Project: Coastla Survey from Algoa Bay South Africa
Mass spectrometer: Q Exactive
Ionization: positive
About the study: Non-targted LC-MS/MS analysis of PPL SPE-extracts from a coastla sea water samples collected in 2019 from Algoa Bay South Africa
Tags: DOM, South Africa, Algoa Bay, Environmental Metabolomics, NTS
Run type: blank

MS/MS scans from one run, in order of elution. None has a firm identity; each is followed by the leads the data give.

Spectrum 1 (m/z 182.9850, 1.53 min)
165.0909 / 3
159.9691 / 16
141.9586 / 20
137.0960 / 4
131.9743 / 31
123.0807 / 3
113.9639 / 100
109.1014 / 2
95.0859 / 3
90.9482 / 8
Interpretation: Reads as iron adduct ion (FeC5H7N2O2+). This scan alone may not settle the call.

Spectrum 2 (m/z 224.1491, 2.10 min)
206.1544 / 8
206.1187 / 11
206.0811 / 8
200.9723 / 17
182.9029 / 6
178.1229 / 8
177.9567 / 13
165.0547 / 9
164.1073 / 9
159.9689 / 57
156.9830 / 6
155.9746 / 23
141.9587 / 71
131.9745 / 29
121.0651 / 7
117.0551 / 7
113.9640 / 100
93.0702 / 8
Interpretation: Best ion formula, uncertain: C9H22NO5+. This ion alone may not settle the call. Much of the strong signal is not assigned to this ion.

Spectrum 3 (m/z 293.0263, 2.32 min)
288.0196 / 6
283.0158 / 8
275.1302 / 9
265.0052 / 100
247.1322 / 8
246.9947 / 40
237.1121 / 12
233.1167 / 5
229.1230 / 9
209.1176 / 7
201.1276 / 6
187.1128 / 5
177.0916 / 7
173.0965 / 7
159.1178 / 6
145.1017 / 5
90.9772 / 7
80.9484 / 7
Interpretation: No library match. No formula scored well.

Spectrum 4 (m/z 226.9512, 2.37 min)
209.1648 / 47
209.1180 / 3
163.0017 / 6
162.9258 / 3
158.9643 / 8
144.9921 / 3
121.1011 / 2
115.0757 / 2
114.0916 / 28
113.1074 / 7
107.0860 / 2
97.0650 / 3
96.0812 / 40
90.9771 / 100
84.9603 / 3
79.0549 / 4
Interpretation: Reads as salt cluster ion (C3HO4F3Na3+). This scan alone may not settle the call.

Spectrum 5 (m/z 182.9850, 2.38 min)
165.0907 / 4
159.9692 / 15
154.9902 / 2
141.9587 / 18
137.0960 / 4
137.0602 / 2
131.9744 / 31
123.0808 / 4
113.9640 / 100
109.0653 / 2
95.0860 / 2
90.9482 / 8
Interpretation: Likely inorganic or metal-containing ion. This scan alone may not settle the call.

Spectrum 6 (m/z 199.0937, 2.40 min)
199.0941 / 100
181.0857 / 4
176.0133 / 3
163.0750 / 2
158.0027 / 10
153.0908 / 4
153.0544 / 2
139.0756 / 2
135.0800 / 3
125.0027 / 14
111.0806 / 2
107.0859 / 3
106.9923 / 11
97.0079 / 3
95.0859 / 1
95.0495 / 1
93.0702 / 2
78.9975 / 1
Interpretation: Peaks explained: 139.0756 C8H11O2+, 111.0806 C7H11O+, 107.0859 C8H11+, 93.0702 C7H9+. Best ion formula, uncertain: C8H16NaO4+.

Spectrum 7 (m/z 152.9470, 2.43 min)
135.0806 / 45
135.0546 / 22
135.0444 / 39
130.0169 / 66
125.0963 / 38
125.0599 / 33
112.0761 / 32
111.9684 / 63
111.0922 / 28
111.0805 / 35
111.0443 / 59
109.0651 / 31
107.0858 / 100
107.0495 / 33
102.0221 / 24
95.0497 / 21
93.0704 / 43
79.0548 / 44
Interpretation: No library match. No formula scored well.

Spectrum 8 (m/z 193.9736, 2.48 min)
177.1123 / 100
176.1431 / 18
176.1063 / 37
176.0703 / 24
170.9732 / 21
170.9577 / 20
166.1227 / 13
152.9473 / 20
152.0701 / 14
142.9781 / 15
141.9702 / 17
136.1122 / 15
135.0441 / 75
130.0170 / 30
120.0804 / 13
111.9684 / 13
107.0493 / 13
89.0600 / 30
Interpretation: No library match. No formula scored well.

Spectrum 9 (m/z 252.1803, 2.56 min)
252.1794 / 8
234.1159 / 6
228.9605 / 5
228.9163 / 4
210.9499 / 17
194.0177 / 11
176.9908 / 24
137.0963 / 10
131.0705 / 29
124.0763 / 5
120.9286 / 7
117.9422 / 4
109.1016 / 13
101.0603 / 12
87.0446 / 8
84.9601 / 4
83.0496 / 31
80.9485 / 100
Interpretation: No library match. No formula scored well. Low-mass fragments fit 109.1016 C8H13+.

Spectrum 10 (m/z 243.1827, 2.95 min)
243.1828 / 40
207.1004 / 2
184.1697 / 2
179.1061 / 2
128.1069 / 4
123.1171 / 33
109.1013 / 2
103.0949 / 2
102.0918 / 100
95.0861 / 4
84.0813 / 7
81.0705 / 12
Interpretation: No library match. No formula scored well. Low-mass fragments fit 123.1171 C9H15+, 102.0918 C5H12NO+, 84.0813 C5H10N+, 81.0705 C6H9+.

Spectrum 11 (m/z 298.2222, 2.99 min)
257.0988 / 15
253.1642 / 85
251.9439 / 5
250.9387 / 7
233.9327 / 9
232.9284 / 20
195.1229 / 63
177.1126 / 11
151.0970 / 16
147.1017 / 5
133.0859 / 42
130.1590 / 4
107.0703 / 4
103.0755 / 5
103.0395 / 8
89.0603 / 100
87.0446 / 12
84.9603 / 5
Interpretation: Fragments: 195.1229 C8H19O5+, 151.0970 C6H15O4+, 133.0859 C6H13O3+, 103.0395 C4H7O3+, 89.0603 C4H9O2+, 87.0446 C4H7O2+. Best ion formula, uncertain: C13H32NO6+.

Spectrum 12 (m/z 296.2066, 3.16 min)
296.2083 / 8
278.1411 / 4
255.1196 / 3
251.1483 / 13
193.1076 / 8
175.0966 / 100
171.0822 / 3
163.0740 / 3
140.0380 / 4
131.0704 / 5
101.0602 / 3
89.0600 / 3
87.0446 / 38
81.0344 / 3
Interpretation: Best ion formula, uncertain: C13H30NO6+. This ion alone may not settle the call. Much of the strong signal is not assigned to this ion.

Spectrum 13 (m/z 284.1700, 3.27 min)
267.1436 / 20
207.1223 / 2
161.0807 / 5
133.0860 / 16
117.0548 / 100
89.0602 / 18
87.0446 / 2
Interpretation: Tentatively COC(=O)COCCOCCOCCOCCO (C11H22O7, [M+NH4]+).
Candidates for C11H22O7 [M+NH4]+, with the chance of each: COC(=O)COCCOCCOCCOCCO 69%; something else 31%

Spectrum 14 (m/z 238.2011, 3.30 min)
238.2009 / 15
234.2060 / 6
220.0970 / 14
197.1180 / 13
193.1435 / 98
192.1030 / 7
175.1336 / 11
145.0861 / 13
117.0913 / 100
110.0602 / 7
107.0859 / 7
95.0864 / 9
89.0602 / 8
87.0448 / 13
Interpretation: Main product ions: 193.1435 C9H21O4+, 175.1336 C9H19O3+, 117.0913 C6H13O2+, 95.0864 C7H11+, 89.0602 C4H9O2+, 87.0448 C4H7O2+. Best ion formula, uncertain: C11H28NO4+.
Candidates for C11H24O4 [M+NH4]+, with the chance of each: 1-[1-(1-ethoxypropan-2-yloxy)propan-2-yloxy]propan-2-ol, CCOCC(C)OCC(C)OCC(C)O 12%; 3-[3-(3-ethoxypropoxy)propoxy]propan-1-ol, CCOCCCOCCCOCCCO 5%; something else 83%

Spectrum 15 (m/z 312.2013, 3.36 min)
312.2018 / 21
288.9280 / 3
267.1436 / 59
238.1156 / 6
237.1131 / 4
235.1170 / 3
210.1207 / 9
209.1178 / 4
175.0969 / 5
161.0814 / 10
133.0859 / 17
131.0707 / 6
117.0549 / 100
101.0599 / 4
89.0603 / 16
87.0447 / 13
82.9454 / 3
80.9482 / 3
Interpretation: Fragment formulas: 133.0859 C6H13O3+, 117.0549 C5H9O3+, 89.0603 C4H9O2+, 87.0447 C4H7O2+. Likely formula C13H26O7 ([M+NH4]+, ion C13H30NO7+).
Candidates for C13H26O7 [M+NH4]+, with the chance of each: CCOCCOCCOCCOCCOCC(=O)OC 8%; CCOC(=O)CCOCCOCCOCCOCCO 7%; something else 85%

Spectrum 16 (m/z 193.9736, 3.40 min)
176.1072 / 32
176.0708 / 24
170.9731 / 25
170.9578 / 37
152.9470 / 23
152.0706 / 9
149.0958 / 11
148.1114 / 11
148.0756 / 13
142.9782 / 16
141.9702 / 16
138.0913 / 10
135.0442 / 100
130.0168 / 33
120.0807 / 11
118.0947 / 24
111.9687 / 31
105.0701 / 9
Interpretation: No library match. No formula scored well.

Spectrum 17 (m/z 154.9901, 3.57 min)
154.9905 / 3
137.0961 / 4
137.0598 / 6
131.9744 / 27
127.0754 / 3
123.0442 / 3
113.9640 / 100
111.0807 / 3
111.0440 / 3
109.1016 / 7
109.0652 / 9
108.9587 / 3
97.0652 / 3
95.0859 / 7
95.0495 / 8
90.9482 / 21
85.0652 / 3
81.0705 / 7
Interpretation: Reads as iron adduct ion (FeC4H7N2O+).

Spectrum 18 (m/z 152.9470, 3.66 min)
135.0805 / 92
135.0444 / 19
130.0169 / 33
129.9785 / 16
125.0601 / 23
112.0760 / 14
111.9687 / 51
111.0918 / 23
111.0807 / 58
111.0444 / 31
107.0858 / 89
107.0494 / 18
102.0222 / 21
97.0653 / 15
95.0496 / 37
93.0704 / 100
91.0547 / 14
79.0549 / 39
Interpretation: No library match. No formula scored well.

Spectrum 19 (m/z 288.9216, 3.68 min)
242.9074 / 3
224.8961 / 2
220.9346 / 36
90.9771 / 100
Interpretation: Likely inorganic or metal-containing ion. This scan alone may not settle the call.

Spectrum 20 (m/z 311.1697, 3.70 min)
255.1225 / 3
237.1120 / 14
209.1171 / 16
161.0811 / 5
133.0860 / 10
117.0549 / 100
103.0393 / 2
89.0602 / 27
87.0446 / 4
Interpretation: Fragments: 209.1171 C12H17O3+, 133.0860 C6H13O3+, 117.0549 C5H9O3+, 89.0602 C4H9O2+. Tentatively COC(=O)COCCOCCOCCOCCOCCO (C13H26O8, [M+H]+).
Candidates for C13H26O8 [M+H]+, with the chance of each: COC(=O)COCCOCCOCCOCCOCCO 62%; something else 38%

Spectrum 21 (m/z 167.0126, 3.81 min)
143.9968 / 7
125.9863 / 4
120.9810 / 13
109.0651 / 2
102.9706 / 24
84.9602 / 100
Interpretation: Likely inorganic or metal-containing ion.

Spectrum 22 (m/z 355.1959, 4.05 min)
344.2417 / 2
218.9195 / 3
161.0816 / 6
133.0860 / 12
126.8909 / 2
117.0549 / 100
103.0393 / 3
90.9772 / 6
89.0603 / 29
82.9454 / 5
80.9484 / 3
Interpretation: Main product ions: 117.0549 C5H9O3+, 89.0603 C4H9O2+. Tentatively COC(=O)COCCOCCOCCOCCOCCOCCO (C15H30O9, [M+H]+). Likely class: Carboxylic acids and derivatives.
Candidates for C15H30O9 [M+H]+, with the chance of each: COC(=O)COCCOCCOCCOCCOCCOCCO 61%; something else 39%

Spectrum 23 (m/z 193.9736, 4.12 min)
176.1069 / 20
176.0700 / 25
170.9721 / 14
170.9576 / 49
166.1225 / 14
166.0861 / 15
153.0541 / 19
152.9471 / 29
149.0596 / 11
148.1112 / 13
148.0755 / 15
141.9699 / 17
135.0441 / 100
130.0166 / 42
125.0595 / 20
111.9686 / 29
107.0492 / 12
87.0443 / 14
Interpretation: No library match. No formula scored well.

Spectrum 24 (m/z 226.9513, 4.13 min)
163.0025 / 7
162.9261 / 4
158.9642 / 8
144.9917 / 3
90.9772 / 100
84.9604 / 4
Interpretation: Reads as salt cluster ion (C3HO4F3Na3+).

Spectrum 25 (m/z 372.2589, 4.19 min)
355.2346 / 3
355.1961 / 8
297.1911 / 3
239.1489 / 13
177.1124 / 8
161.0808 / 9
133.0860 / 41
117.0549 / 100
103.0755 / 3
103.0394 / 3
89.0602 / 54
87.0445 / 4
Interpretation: Likely formula C16H34O8 ([M+NH4]+, ion C16H38NO8+).
